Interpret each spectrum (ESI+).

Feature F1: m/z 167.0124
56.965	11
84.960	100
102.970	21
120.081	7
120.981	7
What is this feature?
Reads as calcium adduct ion (CaC5H7N2O2+). Confidence 0.75. Elutes at 6.6 min. Collision energy 40.

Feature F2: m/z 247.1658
72.010	8
106.129	7
124.087	100 (C6H10N3+)
205.940	8
What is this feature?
Ion formula probably C12H19N6+. A better scan would help confirm this. Confidence 0.73. Elutes at 6.6 min. Collision energy 40.

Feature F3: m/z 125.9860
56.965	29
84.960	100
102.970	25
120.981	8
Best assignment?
Reads as calcium adduct ion (CaC3H4NO2+). Confidence 0.65. Elutes at 6.6 min. Collision energy 40.

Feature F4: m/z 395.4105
58.065	100 (C3H8N+)
69.938	10
90.880	11
91.009	11
92.075	17
120.068	11
140.143	19 (C9H18N+)
159.896	10
287.157	12
309.304	12
322.786	11
395.411	50 (precursor)
Which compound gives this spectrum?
Ion C24H51N4+, likely [M+H]+ of C24H50N4; structure open. A better scan would help confirm this. Confidence 0.75. Elutes at 6.6 min. Collision energy 40.
Chance of each structure for C24H50N4 [M+H]+: 0.30 HALS: 61260-55-7, CC1(C)CC(NCCCCCCNC2CC(C)(C)NC(C)(C)C2)CC(C)(C)N1 | 0.09 CC1(C)CC(NCCCCCCNC2C(C)(C)CNCC2(C)C)CC(C)(C)N1 | 0.08 CC(CCCCNC1CC(C)(C)NC(C)(C)C1)NC1CC(C)(C)NC(C)(C)C1 | 0.53 none of these

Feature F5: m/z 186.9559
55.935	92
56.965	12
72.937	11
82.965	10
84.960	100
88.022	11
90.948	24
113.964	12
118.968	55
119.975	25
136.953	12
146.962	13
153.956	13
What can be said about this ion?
Reads as inorganic or metal-containing ion. Confidence 0.80. Elutes at 6.6 min. Collision energy 40.

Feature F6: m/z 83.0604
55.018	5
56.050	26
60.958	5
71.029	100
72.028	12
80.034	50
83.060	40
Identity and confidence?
Ion formula probably C4H7N2+. Some main peaks are unassigned, so the spectrum may be mixed. Elutes at 6.6 min. Collision energy 40.

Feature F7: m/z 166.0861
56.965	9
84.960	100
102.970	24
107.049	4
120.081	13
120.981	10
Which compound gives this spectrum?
The ion is C9H12NO2+. Some main peaks are unassigned, so the spectrum may be mixed. Elutes at 6.6 min. Collision energy 40.

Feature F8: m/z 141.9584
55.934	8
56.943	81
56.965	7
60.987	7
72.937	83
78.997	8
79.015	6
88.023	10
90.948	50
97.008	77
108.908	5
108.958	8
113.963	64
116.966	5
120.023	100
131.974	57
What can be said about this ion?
Reads as iron adduct ion (FeC3H4NO2+). Confidence 0.95. Elutes at 6.6 min. Collision energy 40.

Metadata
Organism: Canis lupus familiaris
MS platform: Thermo Q Exactive Orbitrap
Material: serum
Run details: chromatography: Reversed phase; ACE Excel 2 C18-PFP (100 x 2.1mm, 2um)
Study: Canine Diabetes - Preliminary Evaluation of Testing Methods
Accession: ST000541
